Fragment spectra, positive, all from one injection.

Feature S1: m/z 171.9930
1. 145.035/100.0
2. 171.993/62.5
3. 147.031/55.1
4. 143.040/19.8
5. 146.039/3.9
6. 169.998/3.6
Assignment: Likely inorganic or metal-containing ion. This scan alone may not settle the call.

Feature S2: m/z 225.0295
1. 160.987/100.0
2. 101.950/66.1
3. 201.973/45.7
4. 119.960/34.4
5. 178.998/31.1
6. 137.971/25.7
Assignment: Likely inorganic or metal-containing ion.

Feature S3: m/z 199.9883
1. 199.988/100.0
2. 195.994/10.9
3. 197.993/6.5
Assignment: Likely inorganic or metal-containing ion. This scan alone may not settle the call.

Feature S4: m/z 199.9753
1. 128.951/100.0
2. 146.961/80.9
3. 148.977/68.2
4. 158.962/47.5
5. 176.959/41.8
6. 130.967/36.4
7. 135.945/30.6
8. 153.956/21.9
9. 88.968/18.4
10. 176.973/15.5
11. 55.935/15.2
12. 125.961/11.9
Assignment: Likely inorganic or metal-containing ion.

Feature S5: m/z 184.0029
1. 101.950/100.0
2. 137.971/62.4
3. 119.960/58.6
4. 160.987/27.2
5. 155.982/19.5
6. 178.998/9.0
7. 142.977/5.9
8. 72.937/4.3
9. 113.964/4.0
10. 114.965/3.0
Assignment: Likely inorganic or metal-containing ion.
